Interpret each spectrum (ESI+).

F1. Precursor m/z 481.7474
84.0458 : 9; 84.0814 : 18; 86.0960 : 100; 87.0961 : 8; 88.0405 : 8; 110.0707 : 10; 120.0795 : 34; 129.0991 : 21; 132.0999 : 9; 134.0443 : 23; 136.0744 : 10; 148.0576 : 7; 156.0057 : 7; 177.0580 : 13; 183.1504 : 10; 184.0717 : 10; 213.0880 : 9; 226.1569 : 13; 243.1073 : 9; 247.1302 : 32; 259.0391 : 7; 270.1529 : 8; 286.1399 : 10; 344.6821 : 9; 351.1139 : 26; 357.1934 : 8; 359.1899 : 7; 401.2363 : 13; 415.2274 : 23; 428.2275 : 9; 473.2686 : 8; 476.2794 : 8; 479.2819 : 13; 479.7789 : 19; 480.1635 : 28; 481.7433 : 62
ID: Low-mass fragments fit 110.0707 C5H8N3+, 86.0960 C5H12N+, 84.0814 C5H10N+. Often a marker: 84.0814 (lysine or pipecolate immonium); isomers are possible. RT 123 s.

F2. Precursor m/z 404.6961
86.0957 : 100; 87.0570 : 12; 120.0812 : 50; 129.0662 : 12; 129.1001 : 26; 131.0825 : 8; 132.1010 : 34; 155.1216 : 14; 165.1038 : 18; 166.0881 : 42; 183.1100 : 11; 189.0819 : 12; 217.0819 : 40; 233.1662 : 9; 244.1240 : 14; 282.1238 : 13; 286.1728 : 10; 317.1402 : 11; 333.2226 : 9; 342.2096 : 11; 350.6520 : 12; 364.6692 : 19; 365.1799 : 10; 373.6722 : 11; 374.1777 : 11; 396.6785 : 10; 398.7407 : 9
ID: Low-mass fragments fit 120.0812 C8H10N+, 86.0957 C5H12N+. Often a marker: 120.0812 (phenylalanine immonium), 86.0957 (leucine or isoleucine immonium); isomers are possible. RT 124 s.

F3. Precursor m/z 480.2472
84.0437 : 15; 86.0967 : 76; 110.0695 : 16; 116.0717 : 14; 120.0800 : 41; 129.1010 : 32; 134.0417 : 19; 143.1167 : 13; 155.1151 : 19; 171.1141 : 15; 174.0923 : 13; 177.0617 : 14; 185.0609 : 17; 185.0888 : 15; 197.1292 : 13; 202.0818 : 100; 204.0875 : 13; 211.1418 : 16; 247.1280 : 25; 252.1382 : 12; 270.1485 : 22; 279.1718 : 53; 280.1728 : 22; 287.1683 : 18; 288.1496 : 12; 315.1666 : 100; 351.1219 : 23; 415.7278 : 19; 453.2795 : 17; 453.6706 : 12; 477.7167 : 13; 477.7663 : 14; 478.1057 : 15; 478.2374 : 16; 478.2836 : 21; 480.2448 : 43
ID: Low-mass fragments fit 120.0800 C8H10N+, 86.0967 C5H12N+, 84.0437 C4H6NO+. Often a marker: 120.0800 (phenylalanine immonium), 86.0967 (leucine or isoleucine immonium); isomers are possible. RT 125 s.

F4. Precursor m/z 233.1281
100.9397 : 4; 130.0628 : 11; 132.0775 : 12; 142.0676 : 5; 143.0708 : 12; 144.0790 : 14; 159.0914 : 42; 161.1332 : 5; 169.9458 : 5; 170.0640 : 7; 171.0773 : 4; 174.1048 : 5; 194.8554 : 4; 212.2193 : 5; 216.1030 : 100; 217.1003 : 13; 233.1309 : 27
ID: Ion formula probably C13H17N2O2+. The call may need more than this one scan. RT 129 s.

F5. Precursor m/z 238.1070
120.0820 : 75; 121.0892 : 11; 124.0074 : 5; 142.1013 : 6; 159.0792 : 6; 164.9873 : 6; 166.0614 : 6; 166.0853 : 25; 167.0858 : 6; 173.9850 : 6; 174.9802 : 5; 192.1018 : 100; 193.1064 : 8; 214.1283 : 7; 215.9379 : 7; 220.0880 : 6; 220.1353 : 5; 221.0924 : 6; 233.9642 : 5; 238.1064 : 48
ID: Likely formula C12H15NO4 ([M+H]+, ion C12H16NO4+). Class: Carboxylic acids and derivatives. This scan alone may not settle the call. Estimated probability 0.93. RT 132 s.
Assigned peaks: 121.0892 = C8H11N+•; 159.0792 = C11H11O+ (CH5NO3 lost); 166.0853 = C9H12NO2+ (C3H4O2 lost); 192.1018 = C11H14NO2+ (CH2O2 lost); 238.1064 = C12H16NO4+ precursor
Candidates for C12H15NO4 [M+H]+, with the chance of each: 25% N-lactoyl-phenylalanine, CC(O)C(=O)NC(Cc1ccccc1)C(=O)O; 75% none of these

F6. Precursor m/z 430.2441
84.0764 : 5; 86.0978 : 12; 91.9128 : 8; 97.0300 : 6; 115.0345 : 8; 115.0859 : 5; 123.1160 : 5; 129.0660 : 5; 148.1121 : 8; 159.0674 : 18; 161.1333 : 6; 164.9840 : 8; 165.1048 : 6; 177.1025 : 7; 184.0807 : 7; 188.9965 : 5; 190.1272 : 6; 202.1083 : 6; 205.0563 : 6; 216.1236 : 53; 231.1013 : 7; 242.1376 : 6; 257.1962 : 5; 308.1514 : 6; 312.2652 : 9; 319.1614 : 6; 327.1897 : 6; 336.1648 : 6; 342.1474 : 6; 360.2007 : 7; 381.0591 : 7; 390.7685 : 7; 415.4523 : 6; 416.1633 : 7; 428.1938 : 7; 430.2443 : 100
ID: The ion is C21H36NO8+. This scan alone may not settle the call. RT 134 s.

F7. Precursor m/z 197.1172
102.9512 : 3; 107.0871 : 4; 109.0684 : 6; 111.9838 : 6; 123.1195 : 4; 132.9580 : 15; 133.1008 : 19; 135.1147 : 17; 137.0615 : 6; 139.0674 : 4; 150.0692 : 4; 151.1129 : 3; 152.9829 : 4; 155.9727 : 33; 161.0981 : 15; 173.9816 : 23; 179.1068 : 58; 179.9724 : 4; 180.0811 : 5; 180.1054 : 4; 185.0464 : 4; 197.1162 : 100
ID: The ion is C11H17O3+. This scan alone may not settle the call. RT 136 s.

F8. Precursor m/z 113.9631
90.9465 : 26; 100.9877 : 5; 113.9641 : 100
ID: Likely inorganic or metal-containing ion. This scan alone may not settle the call. Estimated probability 0.76. RT 137 s.

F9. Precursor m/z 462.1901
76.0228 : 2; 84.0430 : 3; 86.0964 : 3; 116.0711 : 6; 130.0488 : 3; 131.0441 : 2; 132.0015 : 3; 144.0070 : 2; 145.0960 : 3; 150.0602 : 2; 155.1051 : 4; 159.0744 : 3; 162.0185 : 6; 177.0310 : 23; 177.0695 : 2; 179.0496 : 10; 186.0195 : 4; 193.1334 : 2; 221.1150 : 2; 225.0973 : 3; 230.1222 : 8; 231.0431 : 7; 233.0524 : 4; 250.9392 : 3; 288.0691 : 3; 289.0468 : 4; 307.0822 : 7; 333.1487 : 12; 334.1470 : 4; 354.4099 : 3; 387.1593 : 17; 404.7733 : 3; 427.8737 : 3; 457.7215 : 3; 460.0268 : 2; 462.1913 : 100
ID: Ion formula probably C19H32N3O8S+. Estimated probability 0.55. RT 137 s.
Assigned peaks: 86.0964 = C5H12N+; 116.0711 = C5H10NO2+; 130.0488 = C5H8NO3+; 131.0441 = C4H7N2O3+; 145.0960 = C6H13N2O2+; 179.0496 = C13H7O+; 193.1334 = C11H17N2O+; 225.0973 = C8H17O7+; 233.0524 = C8H11NO7+•; 289.0468 = C10H13N2O6S+ (C9H19NO2 lost); 333.1487 = C14H25N2O5S+ (C5H7NO3 lost); 387.1593 = C17H27N2O6S+ (C2H5NO2 lost); 462.1913 = C19H32N3O8S+ precursor

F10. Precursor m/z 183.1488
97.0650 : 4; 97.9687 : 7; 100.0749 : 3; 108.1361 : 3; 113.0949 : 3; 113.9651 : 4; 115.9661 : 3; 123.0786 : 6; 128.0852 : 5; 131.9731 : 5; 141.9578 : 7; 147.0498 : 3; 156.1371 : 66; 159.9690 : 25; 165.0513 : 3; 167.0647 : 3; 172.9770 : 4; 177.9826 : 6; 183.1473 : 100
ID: Likely formula C10H18N2O ([M+H]+, ion C10H19N2O+). This scan alone may not settle the call. Estimated probability 0.86. RT 150 s.
Assigned peaks: 97.0650 = C6H9O+ (C4H10N2 lost); 100.0749 = C5H10NO+ (C5H9N lost); 113.0949 = C7H13O+ (C3H6N2 lost); 156.1371 = C9H18NO+ (HCN lost); 183.1473 = C10H19N2O+ precursor

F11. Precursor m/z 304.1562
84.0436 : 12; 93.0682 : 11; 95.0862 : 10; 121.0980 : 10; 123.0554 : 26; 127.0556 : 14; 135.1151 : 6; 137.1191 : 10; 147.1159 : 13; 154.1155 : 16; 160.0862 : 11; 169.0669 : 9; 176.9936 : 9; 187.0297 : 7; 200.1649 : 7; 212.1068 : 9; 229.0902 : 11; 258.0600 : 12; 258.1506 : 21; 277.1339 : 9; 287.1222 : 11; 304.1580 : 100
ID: Mass differences fit CH2O2 to 258.1506. Low-mass fragments fit 160.0862 C9H10N3+, 147.1159 C11H15+, 95.0862 C7H11+, 84.0436 C4H6NO+. Often a marker: 84.0436 (glutamate or glutamine fragment); isomers are possible. RT 151 s.

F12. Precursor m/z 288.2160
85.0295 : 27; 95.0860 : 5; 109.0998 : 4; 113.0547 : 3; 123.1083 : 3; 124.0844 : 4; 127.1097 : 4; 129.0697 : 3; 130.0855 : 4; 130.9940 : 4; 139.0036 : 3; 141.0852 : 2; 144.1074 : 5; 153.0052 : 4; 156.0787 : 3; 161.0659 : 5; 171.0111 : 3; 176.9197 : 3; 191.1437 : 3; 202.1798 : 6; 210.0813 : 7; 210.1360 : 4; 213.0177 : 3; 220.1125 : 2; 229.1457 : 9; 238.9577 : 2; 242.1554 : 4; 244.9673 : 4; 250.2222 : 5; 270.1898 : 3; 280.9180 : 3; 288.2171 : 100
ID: Ion formula probably C15H30NO4+. RT 152 s.

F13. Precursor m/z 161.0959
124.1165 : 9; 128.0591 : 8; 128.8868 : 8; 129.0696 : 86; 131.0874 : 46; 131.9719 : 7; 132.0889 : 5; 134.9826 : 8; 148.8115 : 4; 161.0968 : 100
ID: Ion formula probably C11H13O+. May be an in-source fragment. Estimated probability 0.69. RT 156 s.
Assigned peaks: 129.0696 = C10H9+ (CH4O lost); 161.0968 = C11H13O+ precursor

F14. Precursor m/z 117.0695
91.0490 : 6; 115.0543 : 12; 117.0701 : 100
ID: Ion formula probably C9H9+. RT 160 s.

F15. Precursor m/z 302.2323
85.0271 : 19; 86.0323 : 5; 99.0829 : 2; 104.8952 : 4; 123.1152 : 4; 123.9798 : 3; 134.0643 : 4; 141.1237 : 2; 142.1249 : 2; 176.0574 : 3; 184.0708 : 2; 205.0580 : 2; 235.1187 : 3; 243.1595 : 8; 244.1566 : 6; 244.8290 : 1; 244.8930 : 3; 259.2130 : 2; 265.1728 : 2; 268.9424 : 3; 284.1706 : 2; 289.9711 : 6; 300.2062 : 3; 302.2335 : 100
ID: Ion formula probably C16H32NO4+. RT 163 s.

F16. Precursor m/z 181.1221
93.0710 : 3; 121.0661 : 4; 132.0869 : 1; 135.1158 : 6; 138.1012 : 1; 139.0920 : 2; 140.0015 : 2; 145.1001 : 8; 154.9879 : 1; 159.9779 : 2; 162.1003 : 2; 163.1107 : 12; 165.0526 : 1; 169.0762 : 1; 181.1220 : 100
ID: Likely formula C11H16O2 ([M+H]+, ion C11H17O2+). Estimated probability 0.88. RT 175 s.
Assigned peaks: 135.1158 = C10H15+ (CH2O2 lost); 145.1001 = C11H13+ (2 H2O lost); 163.1107 = C11H15O+ (H2O lost); 181.1220 = C11H17O2+ precursor
Candidates for C11H16O2 [M+H]+, with the chance of each: 33% Dihydroactinidiolide, CC1(C)CCCC2(C)OC(=O)C=C12; 12% 6-methyl-3-methylidene-1-oxaspiro[4.5]decan-2-one, C=C1CC2(CCCCC2C)OC1=O; 55% none of these

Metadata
Source: Mus musculus
Instrument: Bruker impact HD (Q-TOF)
Preparation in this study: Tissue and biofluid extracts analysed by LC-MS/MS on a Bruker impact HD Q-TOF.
Run details: time: embryonic day 17.5
Study: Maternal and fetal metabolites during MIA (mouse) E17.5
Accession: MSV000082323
